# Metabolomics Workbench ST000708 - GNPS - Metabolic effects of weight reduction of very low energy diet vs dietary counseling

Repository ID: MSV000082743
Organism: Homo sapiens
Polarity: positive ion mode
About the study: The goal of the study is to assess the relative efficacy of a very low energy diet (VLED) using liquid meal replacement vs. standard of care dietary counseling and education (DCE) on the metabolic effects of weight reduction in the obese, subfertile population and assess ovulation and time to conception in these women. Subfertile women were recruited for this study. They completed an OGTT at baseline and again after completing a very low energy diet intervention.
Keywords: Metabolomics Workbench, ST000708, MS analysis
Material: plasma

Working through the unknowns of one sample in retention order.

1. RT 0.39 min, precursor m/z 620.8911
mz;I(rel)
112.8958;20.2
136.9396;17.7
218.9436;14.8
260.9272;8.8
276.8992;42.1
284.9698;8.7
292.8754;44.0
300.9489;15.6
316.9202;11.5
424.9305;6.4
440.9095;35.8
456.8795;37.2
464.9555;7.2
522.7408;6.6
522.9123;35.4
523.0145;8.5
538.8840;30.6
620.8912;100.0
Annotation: Reads as inorganic or metal-containing ion. Confidence 0.80.

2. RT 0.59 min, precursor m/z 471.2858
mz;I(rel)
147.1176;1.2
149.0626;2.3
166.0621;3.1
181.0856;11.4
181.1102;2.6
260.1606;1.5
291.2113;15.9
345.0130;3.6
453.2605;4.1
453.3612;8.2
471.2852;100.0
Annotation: Best ion formula, uncertain: C27H39N2O5+. Confidence 0.53.
Fragment ions: 147.1176 = C11H15+ | 166.0621 = C9H10O3+• | 181.0856 = C10H13O3+ | 181.1102 = C10H15NO2+• | 291.2113 = C22H27+ | 471.2852 = precursor

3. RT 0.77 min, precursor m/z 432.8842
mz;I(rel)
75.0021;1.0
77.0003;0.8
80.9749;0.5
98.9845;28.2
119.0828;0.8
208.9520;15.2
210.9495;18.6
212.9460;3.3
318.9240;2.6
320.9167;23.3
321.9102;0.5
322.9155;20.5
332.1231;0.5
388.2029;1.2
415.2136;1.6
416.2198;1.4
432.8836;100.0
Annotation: Reads as inorganic or metal-containing ion. Confidence 0.80.

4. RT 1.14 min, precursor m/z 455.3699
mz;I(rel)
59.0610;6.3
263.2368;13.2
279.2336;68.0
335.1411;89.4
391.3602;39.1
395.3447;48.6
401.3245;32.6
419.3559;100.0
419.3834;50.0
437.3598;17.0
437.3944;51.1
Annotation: Mass differences fit H2O to 437.3598, C2H4O2 to 395.3447. Fragments with one fitting formula: 59.0610 C2H7N2+. No formula scored well. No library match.

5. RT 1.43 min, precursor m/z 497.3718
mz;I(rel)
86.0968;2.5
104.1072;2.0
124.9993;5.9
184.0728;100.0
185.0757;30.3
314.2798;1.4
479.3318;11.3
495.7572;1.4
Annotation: Formula candidates: C24H54N2O6P+ (96% of fragment height). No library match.

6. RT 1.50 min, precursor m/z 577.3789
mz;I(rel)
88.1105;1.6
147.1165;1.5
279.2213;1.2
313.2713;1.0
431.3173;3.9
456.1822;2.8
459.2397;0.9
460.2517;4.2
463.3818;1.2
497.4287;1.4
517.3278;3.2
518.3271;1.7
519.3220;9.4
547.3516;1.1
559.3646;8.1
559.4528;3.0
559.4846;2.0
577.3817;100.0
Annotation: Mass differences fit H2O to 559.3646, C6H10O4 to 431.3173. Fragments with one fitting formula: 147.1165 C11H15+. No formula scored well. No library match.

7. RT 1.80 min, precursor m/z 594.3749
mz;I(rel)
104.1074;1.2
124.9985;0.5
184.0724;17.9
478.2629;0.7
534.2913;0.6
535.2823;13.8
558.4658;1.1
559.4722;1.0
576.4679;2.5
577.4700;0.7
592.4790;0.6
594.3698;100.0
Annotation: Best ion formula, uncertain: C29H57NO9P+. A better scan would help confirm this. Confidence 0.57.
Fragment ions: 104.1074 = C5H14NO+ | 184.0724 = C5H15NO4P+ | 594.3698 = precursor

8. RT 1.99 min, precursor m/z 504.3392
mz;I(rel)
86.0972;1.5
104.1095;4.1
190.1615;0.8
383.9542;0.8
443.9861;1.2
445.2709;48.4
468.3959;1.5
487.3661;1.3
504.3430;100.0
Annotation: Tentatively the lipid LPC O-16:0 (C24H52NO6P, [M+Na]+). Confidence 0.61.
Fragment ions: 445.2709 = C21H43NaO6P+ | 504.3430 = precursor

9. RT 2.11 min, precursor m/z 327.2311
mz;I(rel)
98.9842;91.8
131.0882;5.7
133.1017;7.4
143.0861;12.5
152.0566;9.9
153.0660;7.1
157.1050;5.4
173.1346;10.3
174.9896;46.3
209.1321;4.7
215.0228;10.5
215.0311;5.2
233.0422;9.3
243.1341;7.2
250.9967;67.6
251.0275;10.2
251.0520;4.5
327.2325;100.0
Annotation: Fragments with one fitting formula: 143.0861 C11H11+, 133.1017 C10H13+. No formula scored well. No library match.

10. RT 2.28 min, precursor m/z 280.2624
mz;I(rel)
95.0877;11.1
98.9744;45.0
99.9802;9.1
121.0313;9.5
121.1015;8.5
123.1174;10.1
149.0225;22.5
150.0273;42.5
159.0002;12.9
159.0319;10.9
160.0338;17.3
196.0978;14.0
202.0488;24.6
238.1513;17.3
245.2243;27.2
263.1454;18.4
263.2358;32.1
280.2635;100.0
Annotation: Best ion formula, uncertain: C18H34NO+.

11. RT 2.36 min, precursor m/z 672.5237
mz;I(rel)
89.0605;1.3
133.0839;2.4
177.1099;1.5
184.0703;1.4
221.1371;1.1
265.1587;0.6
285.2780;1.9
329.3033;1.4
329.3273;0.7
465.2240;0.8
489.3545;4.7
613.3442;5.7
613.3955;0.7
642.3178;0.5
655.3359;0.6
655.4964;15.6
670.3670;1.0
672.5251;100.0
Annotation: Tentatively CCCCCCCCCCCCCCOCCOCCOCCOCCOCCOCCOCCOCCOCCOCCO or a related isomer (C34H70O11, [M+NH4]+). Confidence 0.53.
Fragment ions: 89.0605 = C4H9O2+ | 221.1371 = C10H21O5+ | 285.2780 = C18H37O2+ | 329.3033 = C20H41O3+ | 655.4964 = C34H71O11+ | 672.5251 = precursor
Ranked candidates for C34H70O11 [M+NH4]+: CCCCCCCCCCCCCCOCCOCCOCCOCCOCCOCCOCCOCCOCCOCCO (0.53) | none of these (0.47)

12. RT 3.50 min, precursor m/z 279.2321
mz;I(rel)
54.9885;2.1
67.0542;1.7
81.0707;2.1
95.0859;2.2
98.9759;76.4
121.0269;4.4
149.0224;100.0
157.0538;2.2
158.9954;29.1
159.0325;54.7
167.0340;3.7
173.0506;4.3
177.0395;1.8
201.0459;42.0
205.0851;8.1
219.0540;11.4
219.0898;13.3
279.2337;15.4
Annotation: Best ion formula, uncertain: C18H31O2+. This spectrum alone may not be enough to confirm it. Much of the strong signal is not assigned to this ion.

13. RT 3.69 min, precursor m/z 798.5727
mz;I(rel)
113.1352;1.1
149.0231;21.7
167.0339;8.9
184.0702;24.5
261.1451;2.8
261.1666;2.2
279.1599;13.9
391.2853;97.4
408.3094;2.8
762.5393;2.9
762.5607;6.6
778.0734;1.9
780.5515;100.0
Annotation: Tentatively the lipid PC 36:4;O (C44H80NO9P, [M+H]+). A better scan would help confirm this. Confidence 0.57.
Fragment ions: 149.0231 = C8H5O3+ | 167.0339 = C8H7O4+ | 279.1599 = C16H23O4+ | 780.5515 = C44H79NO8P+

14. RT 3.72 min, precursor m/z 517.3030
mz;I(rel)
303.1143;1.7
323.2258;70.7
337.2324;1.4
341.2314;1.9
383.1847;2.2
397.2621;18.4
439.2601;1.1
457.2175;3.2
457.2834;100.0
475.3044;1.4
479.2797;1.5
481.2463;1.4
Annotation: Formula candidates: C25H46N2O7P+ (89% of fragment height). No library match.

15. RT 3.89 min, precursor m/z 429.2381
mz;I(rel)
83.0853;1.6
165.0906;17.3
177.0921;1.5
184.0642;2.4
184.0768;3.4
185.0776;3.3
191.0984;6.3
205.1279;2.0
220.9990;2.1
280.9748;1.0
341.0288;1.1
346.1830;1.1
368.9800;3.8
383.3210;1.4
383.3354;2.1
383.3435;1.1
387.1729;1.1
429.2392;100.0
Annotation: Fragments with one fitting formula: 83.0853 C6H11+. No formula scored well. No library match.
